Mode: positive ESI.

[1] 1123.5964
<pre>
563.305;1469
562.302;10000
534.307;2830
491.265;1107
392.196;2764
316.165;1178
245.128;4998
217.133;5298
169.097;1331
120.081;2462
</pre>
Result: Ion C62H79N10O10+, likely [2M+H]+ of C31H39N5O5; structure open. Likely class: Carboxylic acids and derivatives. This ion alone may not settle the call. Elutes at 5.4 min.
Assigned peaks: 120.081 C8H10N+; 169.097 C8H13N2O2+; 217.133 C13H17N2O+; 245.128 C14H17N2O2+; 316.165 C17H22N3O3+; 392.196 C23H26N3O3+

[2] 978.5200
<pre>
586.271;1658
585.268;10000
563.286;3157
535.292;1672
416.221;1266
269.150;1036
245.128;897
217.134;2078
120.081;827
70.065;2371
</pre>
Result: Fragments with one fitting formula: 120.081 C8H10N+, 70.065 C4H8N+. Commonly read as 70.065 (proline immonium), though other structures fit. No confident formula. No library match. Elutes at 5.7 min.

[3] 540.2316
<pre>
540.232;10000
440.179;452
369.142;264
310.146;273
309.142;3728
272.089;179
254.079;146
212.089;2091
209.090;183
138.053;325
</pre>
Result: Candidate ion formulas, none certain: C26H35N3NaO8+ (87% of fragment height). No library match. Elutes at 4.5 min.

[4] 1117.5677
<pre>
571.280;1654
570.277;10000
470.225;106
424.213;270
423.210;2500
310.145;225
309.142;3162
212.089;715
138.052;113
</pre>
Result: Tentative composition C52H92N2NaO18P2+. This ion alone may not settle the call. Some main peaks are unassigned, so the spectrum may be mixed. Elutes at 5.0 min.

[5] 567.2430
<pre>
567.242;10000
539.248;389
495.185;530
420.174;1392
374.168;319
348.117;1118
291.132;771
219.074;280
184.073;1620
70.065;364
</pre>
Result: Precursor loses CO to 539.248. Fragments with one fitting formula: 70.065 C4H8N+. Commonly read as 70.065 (proline immonium), though other structures fit. No confident formula. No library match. Elutes at 4.4 min.

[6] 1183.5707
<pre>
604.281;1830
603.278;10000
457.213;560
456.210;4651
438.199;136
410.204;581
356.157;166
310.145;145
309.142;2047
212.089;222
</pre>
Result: Composition C62H80N8NaO14+; not identified further. This ion alone may not settle the call. Some main peaks are unassigned, so the spectrum may be mixed. Elutes at 4.9 min.

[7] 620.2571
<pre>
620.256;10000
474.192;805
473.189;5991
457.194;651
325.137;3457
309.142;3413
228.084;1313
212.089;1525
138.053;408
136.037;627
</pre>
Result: Candidate ion formulas, none certain: C31H39N3NaO9+ (100% of fragment height). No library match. Elutes at 4.9 min.

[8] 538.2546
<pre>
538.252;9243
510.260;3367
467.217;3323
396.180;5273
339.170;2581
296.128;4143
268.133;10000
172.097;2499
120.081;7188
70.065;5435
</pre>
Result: Ion C29H36N3O7+, likely [M+H]+ of C29H35N3O7; structure open. Likely class: Peptidomimetics. Elutes at 6.0 min.
Possible structures for C29H35N3O7 [M+H]+ (probability): CC1NC(=O)C(C(C)C)OC(=O)C(Cc2ccccc2)NC(=O)C(Cc2ccccc2)OC(=O)C(C)NC1=O (in silico), p=18%; not listed, p=82%
Assigned peaks: 70.065 C4H8N+; 120.081 C8H10N+; 172.097 C8H14NO3+; 268.133 C17H18NO2+; 296.128 C18H18NO3+; 339.170 C20H23N2O3+; 396.180 C23H26NO5+; 467.217 C26H31N2O6+ (C3H5NO lost); 510.260 C28H36N3O6+ (CO lost); 538.252 C29H36N3O7+ (precursor)

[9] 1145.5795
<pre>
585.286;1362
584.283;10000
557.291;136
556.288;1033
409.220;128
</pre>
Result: Composition C62H78N10NaO10+; not identified further. This ion alone may not settle the call. Some main peaks are unassigned, so the spectrum may be mixed. Elutes at 5.4 min.

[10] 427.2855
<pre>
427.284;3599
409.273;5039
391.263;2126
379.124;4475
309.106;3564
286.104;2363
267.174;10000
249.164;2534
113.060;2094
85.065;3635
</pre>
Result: Fragments with one fitting formula: 113.060 C6H9O2+, 85.065 C5H9O+. No confident formula. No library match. Elutes at 5.7 min.

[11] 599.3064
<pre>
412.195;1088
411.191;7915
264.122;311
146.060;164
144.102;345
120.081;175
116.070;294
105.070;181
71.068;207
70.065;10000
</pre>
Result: Ion C31H43N4O8+, likely [M+NH4]+ of C31H39N3O8; structure open. This ion alone may not settle the call. Elutes at 5.2 min.
Assigned peaks: 70.065 C4H8N+; 411.191 C23H27N2O5+

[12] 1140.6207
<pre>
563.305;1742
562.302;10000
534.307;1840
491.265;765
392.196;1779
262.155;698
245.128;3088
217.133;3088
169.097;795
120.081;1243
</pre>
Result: Composition C62H82N11O10+; not identified further. This ion alone may not settle the call. Some main peaks are unassigned, so the spectrum may be mixed. Elutes at 5.4 min.

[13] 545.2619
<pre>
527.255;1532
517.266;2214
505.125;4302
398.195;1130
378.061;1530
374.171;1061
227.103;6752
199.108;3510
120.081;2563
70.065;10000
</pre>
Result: Precursor loses CO to 517.266. Fragments with one fitting formula: 120.081 C8H10N+, 70.065 C4H8N+. Commonly read as 120.081 (phenylalanine immonium), 70.065 (proline immonium), though other structures fit. No confident formula. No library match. Elutes at 4.4 min.

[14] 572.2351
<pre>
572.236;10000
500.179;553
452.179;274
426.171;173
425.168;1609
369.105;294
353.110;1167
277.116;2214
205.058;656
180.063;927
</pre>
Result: Ion C30H35N3NaO7+, likely [M+Na]+ of C30H35N3O7; structure open. Likely class: Peptidomimetics. This ion alone may not settle the call. Elutes at 5.9 min.
Assigned peaks: 180.063 C7H11NNaO3+; 205.058 C8H10N2NaO3+; 277.116 C12H18N2NaO4+; 353.110 C17H18N2NaO5+; 369.105 C17H18N2NaO6+; 425.168 C21H26N2NaO6+; 452.179 C22H27N3NaO6+; 500.179 C26H27N3NaO6+ (C4H8O lost); 572.236 C30H35N3NaO7+ (precursor)

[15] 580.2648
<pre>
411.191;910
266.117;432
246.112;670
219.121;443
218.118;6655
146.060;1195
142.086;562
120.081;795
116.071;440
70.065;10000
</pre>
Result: Tentative composition C31H38N3O8+. Likely class: Peptidomimetics. Elutes at 5.8 min.
Possible structures for C31H37N3O8 [M+H]+ (probability): CC(C)C1OC(=O)C(CO)NC(=O)C2CCCN2C(=O)C(Cc2ccccc2)NC(=O)C(Cc2ccccc2)OC1=O (in silico), p=4%; CC(C)CC1OC(=O)C(Cc2ccc(O)cc2)NC(=O)C2CCCN2C(=O)C(Cc2ccccc2)OC(=O)CNC1=O (in silico), p=3%; CC1NC(=O)C(Cc2ccc(O)cc2)NC(=O)C(C(C)C)OC(=O)C2CCCN2C(=O)C(Cc2ccccc2)OC1=O (in silico), p=3%; not listed, p=90%
Assigned peaks: 70.065 C4H8N+; 116.071 C5H10NO2+; 120.081 C8H10N+; 142.086 C7H12NO2+; 146.060 C9H8NO+; 218.118 C13H16NO2+; 246.112 C14H16NO3+; 266.117 C17H16NO2+; 411.191 C23H27N2O5+

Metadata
Organism or sample type: Alternaria
Instrument: Q Exactive
Time: 3 weeks
Method: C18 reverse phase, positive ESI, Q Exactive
Extract: ethyl acetate
Material: fungal culture extract
Study: Chemical and Genetic Fungal Diversity
